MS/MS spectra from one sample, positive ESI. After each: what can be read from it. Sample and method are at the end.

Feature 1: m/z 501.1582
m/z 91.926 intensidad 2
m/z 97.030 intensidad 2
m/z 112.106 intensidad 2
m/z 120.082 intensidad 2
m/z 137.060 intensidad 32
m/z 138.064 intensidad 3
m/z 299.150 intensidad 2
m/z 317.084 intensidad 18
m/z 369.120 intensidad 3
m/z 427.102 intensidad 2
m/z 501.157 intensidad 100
[M+Na]+ of C20H30O13; a weak lead is Kelampayoside A, COc1cc(OC2OC(COC3OCC(O)(CO)C3O)C(O)C(O)C2O)cc(OC)c1OC or something close to it. tR 0.8 min.
Candidates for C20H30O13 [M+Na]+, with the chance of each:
Kelampayoside A, COc1cc(OC2OC(COC3OCC(O)(CO)C3O)C(O)C(O)C2O)cc(OC)c1OC: 0.10
COc1cc(OC2OC(COC3OCC(O)C(O)C3O)C(O)C(O)C2O)cc(OC)c1OC: 0.05
none of these: 0.85
Peak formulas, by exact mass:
501.157: C20H30NaO13+ precursor
317.084: C11H18NaO9+
299.150: C15H23O6+
137.060: C8H9O2+

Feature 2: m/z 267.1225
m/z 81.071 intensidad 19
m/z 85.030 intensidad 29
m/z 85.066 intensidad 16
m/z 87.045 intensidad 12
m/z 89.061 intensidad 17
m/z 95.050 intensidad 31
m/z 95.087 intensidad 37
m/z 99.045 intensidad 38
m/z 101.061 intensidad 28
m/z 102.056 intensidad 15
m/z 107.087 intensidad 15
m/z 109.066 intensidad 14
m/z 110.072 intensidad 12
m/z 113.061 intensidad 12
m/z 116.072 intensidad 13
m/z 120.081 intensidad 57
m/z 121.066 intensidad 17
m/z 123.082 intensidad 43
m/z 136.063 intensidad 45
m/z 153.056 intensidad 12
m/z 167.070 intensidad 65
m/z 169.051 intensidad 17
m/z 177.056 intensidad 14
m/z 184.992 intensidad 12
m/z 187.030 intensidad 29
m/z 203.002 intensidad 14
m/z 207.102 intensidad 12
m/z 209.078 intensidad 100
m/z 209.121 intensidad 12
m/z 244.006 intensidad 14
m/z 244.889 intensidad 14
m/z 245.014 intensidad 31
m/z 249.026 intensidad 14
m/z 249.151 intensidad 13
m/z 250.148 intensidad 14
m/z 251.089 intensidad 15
Neutral losses: C2H4O2 to 207.102, C6H10O4 to 121.066. Small ions: 169.051 C9H5N4+, 120.081 C8H10N+, 87.045 C4H7O2+, 81.071 C6H9+. Often a marker: 120.081 (phenylalanine immonium); isomers are possible. tR 0.8 min.

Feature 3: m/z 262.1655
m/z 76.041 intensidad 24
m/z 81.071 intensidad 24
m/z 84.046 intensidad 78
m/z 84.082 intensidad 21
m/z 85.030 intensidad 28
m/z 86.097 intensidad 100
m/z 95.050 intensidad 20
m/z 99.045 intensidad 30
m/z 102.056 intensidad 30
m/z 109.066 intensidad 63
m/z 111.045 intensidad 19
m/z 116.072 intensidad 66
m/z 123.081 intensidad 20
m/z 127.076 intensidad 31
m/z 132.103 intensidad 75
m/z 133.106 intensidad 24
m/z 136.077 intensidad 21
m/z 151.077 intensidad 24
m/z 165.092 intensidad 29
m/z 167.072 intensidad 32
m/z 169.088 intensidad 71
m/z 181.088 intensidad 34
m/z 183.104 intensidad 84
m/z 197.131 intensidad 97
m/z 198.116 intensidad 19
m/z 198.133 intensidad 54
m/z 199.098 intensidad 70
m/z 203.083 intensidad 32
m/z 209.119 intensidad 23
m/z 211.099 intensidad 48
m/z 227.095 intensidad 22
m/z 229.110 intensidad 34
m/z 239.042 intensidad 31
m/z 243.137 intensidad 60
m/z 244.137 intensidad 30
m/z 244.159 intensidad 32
Tentative composition C12H24NO5+. This scan alone may not settle the call. tR 0.8 min.

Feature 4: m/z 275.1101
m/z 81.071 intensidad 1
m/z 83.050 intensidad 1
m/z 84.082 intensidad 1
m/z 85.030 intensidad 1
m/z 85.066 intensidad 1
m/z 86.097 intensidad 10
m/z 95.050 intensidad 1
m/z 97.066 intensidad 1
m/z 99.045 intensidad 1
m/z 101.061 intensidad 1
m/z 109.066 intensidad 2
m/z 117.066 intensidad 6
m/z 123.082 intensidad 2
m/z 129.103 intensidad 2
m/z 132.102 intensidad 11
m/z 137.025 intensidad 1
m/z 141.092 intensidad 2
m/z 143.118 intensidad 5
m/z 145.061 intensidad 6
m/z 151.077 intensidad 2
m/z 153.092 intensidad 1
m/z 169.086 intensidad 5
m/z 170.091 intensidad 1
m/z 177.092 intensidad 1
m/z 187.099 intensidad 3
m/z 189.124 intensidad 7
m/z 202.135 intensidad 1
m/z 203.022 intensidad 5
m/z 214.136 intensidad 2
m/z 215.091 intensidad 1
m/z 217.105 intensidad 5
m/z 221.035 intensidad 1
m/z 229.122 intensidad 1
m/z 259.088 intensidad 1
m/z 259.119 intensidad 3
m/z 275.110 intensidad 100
Small ions: 145.061 C5H9N2O3+, 143.118 C7H15N2O+, 132.102 C6H14NO2+, 117.066 C4H9N2O2+, 86.097 C5H12N+. Often a marker: 86.097 (leucine or isoleucine immonium); isomers are possible. tR 0.8 min.

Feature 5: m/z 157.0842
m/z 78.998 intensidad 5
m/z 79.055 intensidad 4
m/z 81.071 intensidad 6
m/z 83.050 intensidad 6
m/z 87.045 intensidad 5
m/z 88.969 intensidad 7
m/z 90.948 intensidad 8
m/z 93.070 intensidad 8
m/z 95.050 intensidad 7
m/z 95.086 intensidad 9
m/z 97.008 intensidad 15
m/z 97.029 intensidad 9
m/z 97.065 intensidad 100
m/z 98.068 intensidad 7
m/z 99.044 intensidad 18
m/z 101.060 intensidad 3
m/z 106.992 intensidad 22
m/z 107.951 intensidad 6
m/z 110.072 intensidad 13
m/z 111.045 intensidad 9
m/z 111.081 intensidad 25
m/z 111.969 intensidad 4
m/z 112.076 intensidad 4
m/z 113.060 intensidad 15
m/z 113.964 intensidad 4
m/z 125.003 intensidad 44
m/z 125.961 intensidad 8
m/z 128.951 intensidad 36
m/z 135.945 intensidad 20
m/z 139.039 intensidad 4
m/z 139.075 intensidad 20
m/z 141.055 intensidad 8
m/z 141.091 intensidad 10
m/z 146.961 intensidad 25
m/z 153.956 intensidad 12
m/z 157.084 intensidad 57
Tentative composition C6H14NaO3+. The call may need more than this one scan. tR 0.9 min.

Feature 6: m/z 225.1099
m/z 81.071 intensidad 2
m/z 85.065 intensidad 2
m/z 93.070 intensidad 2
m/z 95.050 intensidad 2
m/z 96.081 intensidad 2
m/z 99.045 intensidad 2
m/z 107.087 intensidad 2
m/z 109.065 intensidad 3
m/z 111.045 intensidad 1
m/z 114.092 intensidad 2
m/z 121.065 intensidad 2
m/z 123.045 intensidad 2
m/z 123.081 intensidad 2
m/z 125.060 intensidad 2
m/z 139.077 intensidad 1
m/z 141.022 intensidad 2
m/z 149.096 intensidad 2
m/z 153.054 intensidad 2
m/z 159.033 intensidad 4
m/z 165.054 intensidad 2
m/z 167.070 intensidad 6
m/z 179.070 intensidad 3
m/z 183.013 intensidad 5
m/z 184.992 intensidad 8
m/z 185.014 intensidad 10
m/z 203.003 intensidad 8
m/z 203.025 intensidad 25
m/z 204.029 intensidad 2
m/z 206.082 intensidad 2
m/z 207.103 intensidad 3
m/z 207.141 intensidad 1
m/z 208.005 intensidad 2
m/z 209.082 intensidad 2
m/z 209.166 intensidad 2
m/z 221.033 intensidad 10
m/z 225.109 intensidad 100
Ion C10H18NaO4+, likely [M+Na]+ of C10H18O4; structure open. tR 0.9 min.

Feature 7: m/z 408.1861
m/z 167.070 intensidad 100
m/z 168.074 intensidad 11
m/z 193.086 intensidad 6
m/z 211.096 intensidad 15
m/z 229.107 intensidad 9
[M+NH4]+ of C17H26O10; a weak lead is COc1cc(CC(O)CO)cc(OC)c1OC1OC(CO)C(O)C(O)C1O or something close to it. tR 0.8 min.
Candidates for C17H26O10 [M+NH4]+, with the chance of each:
COc1cc(CC(O)CO)cc(OC)c1OC1OC(CO)C(O)C(O)C1O: 0.53
Todatriol glucoside, COc1cc(CC(O)COC2OC(CO)C(O)C(O)C2O)cc(O)c1OC: 0.10
COc1cc(CC(O)COC2OC(CO)C(O)C(O)C2O)cc(OC)c1O: 0.06
none of these: 0.31
Peak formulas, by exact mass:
229.107: C11H17O5+
211.096: C11H15O4+
193.086: C11H13O3+
167.070: C9H11O3+

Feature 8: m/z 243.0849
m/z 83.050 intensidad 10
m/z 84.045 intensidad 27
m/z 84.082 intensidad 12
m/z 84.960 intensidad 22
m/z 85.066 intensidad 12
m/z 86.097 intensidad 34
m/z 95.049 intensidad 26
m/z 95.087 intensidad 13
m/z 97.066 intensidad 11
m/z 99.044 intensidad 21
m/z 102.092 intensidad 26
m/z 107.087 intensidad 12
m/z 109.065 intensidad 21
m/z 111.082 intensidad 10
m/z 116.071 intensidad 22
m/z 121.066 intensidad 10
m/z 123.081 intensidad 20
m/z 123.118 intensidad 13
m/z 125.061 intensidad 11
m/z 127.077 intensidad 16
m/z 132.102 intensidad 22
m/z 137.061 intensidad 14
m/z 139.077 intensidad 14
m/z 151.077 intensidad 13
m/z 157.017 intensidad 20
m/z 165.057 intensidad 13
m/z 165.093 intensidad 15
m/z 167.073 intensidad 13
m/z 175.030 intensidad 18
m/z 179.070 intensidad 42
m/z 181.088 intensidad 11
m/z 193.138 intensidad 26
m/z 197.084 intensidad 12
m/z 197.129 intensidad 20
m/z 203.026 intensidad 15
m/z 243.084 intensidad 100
Small ions: 99.044 C5H7O2+, 95.049 C6H7O+, 84.045 C4H6NO+. Often a marker: 84.045 (glutamate or glutamine fragment); isomers are possible. tR 0.8 min.

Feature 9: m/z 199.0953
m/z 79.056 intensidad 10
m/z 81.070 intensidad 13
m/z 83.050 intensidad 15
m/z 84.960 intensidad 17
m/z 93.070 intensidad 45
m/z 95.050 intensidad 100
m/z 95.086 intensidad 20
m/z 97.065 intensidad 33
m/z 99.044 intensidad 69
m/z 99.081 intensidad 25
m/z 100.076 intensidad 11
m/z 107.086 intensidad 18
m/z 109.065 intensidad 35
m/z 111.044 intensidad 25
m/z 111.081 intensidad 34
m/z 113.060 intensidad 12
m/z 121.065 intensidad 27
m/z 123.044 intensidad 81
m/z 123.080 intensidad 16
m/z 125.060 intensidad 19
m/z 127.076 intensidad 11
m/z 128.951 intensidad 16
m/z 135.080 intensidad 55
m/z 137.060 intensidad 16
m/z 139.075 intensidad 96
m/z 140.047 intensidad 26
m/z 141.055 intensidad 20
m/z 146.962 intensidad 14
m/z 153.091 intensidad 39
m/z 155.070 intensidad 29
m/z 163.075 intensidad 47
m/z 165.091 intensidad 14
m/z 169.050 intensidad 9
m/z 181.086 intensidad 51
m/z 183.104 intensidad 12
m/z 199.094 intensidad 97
Neutral losses: H2O to 181.086, 2 H2O to 163.075, CH2O2 to 153.091, C2H4O2 to 139.075. Small ions: 155.070 C8H11O3+, 141.055 C7H9O3+, 127.076 C7H11O2+, 125.060 C7H9O2+, 123.044 C7H7O2+, 121.065 C8H9O+, 113.060 C6H9O2+, 111.081 C7H11O+, 111.044 C6H7O2+, 109.065 C7H9O+, 107.086 C8H11+, 99.081 C6H11O+, 99.044 C5H7O2+, 97.065 C6H9O+, 95.086 C7H11+, 95.050 C6H7O+, 93.070 C7H9+, 83.050 C5H7O+, 81.070 C6H9+. tR 0.8 min.

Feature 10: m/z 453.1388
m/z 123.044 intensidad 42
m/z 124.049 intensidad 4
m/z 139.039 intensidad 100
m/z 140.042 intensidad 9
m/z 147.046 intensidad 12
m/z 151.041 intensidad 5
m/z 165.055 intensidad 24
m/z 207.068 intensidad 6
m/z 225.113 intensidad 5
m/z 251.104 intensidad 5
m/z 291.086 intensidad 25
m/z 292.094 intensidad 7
[M+H]+ of C21H24O11; a weak lead is Catechin 7-O-glucopyranoside, OCC1OC(Oc2cc(O)c3c(c2)OC(c2ccc(O)c(O)c2)C(O)C3)C(O)C(O)C1O or something close to it. Class: Flavonoids. tR 0.8 min.
Candidates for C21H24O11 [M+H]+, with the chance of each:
Catechin 7-O-glucopyranoside, OCC1OC(Oc2cc(O)c3c(c2)OC(c2ccc(O)c(O)c2)C(O)C3)C(O)C(O)C1O: 0.50
Catechin-5-O-glucoside, OCC1OC(Oc2cc(O)cc3c2CC(O)C(c2ccc(O)c(O)c2)O3)C(O)C(O)C1O: 0.17
Catechin 4'-O-glucopyranoside, OCC1OC(Oc2ccc(C3Oc4cc(O)cc(O)c4CC3O)cc2O)C(O)C(O)C1O: 0.07
Catechin 3'-glucoside, OCC1OC(Oc2cc(C3Oc4cc(O)cc(O)c4CC3O)ccc2O)C(O)C(O)C1O: 0.05
none of these: 0.21
Peak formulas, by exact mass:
291.086: C15H15O6+
225.113: C12H17O4+
165.055: C9H9O3+
139.039: C7H7O3+
123.044: C7H7O2+

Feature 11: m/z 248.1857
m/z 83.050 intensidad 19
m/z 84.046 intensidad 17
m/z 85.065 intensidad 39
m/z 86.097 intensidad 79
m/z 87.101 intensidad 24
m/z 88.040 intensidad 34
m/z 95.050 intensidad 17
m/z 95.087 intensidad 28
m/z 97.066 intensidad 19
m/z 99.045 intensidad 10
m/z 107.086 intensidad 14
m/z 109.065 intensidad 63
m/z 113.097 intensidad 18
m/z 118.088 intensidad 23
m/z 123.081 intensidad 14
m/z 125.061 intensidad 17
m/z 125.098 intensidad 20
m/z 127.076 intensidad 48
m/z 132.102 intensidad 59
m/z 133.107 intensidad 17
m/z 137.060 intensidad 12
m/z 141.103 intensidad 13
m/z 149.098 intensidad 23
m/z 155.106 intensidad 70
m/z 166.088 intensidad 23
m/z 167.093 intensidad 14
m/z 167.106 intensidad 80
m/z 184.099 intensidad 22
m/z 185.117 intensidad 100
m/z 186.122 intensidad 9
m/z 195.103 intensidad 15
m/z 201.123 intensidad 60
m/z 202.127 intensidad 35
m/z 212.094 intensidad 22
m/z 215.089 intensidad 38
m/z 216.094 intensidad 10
Tentative composition C12H26NO4+. tR 0.8 min.
Peak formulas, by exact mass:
185.117: C10H17O3+ (C2H9NO lost)
167.106: C10H15O2+ (C2H11NO2 lost)
155.106: C9H15O2+ (C3H11NO2 lost)
127.076: C7H11O2+
109.065: C7H9O+
107.086: C8H11+
99.045: C5H7O2+
85.065: C5H9O+
83.050: C5H7O+

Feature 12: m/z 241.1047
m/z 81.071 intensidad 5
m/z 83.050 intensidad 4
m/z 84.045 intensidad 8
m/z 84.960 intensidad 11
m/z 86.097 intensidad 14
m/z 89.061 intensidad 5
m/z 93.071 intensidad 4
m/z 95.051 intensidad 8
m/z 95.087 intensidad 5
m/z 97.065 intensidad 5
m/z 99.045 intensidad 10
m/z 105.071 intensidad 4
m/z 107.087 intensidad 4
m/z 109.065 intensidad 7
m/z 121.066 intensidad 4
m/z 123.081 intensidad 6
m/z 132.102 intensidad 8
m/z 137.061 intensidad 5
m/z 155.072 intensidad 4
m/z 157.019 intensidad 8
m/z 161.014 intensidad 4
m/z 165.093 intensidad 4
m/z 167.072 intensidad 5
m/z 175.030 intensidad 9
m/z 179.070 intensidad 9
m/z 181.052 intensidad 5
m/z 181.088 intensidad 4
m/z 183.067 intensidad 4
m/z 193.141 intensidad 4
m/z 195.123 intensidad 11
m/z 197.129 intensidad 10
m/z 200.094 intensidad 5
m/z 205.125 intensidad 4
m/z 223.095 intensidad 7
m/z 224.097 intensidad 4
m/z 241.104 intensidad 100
Neutral losses: H2O to 223.095. Small ions: 132.102 C6H14NO2+, 97.065 C6H9O+, 86.097 C5H12N+, 84.045 C4H6NO+. Often a marker: 86.097 (leucine or isoleucine immonium), 84.045 (glutamate or glutamine fragment); isomers are possible. tR 0.8 min.

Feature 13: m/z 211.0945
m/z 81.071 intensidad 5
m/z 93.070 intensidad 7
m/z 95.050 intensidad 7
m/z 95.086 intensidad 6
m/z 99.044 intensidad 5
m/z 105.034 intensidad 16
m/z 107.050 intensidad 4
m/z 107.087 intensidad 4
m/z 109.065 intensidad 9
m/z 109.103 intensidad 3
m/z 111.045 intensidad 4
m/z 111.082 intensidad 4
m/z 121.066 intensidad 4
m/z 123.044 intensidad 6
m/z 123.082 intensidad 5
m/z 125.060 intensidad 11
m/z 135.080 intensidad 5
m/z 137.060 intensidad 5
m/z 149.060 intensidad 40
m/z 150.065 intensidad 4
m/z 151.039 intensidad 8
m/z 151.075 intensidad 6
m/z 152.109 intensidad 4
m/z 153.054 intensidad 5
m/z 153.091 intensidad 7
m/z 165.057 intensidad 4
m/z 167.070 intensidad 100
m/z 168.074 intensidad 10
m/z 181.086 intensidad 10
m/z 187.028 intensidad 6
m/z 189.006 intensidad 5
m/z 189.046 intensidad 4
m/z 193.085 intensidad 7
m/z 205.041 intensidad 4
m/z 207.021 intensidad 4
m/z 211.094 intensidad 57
Tentative composition C9H16NaO4+. This scan alone may not settle the call. tR 0.8 min.

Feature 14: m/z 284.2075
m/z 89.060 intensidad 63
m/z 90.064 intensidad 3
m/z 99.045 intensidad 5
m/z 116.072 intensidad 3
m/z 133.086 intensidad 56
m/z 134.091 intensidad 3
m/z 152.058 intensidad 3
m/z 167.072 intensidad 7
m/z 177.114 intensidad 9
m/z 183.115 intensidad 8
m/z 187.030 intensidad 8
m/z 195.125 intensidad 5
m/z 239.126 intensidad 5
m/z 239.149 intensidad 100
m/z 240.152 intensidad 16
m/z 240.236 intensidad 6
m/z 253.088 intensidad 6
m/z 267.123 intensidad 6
Ion C12H30NO6+, likely [M+NH4]+ of C12H26O6; structure open. This scan alone may not settle the call. tR 0.8 min.
Peak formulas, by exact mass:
239.149: C10H23O6+ (C2H7N lost)
133.086: C6H13O3+
99.045: C5H7O2+
89.060: C4H9O2+

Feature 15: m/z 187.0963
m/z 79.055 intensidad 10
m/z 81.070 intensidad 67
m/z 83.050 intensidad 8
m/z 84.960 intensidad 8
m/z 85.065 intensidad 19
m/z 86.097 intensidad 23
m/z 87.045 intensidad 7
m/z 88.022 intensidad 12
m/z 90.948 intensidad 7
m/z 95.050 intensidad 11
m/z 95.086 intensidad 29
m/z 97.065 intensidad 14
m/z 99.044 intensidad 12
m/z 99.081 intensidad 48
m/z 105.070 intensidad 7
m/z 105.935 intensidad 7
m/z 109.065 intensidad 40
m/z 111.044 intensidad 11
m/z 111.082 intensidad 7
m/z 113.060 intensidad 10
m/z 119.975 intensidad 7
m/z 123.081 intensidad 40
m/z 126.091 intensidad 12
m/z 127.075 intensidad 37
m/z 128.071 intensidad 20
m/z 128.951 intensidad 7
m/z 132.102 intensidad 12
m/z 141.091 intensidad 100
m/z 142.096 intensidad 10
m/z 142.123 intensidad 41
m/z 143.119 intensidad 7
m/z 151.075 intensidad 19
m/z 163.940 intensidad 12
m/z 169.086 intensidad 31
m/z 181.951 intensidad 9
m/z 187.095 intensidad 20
Neutral losses: H2O to 169.086, 2 H2O to 151.075, CH2O2 to 141.091, C2H4O2 to 127.075. Small ions: 128.071 C6H10NO2+, 127.075 C7H11O2+, 126.091 C7H12NO+, 113.060 C6H9O2+, 111.044 C6H7O2+, 109.065 C7H9O+, 99.081 C6H11O+, 99.044 C5H7O2+, 97.065 C6H9O+, 95.086 C7H11+, 95.050 C6H7O+, 87.045 C4H7O2+, 85.065 C5H9O+, 83.050 C5H7O+, 81.070 C6H9+, 79.055 C6H7+. tR 0.8 min.

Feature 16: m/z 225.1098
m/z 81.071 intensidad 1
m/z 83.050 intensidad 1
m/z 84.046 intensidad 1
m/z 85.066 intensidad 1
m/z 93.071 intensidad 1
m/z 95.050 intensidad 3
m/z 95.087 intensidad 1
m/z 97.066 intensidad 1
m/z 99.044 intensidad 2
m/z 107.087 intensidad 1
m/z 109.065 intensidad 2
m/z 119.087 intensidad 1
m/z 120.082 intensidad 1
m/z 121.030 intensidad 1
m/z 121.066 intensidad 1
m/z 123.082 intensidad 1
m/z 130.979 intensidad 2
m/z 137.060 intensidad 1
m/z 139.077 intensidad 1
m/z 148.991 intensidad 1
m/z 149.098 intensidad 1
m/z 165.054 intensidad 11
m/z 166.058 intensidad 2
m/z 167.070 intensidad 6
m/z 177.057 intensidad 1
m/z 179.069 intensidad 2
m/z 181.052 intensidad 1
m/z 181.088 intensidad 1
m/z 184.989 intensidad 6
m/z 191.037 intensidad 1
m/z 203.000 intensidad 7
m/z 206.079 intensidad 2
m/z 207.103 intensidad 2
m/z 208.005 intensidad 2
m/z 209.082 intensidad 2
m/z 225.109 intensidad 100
Neutral losses: C2H6O to 179.069. Small ions: 99.044 C5H7O2+. tR 0.8 min.

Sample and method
Listed for the study as a whole: Homo sapiens, environmental samples
Acquired on: Orbitrap (Q-Exactive)
Preparation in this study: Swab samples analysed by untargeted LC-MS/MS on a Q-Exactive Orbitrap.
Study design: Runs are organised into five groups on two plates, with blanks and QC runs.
Material: swab
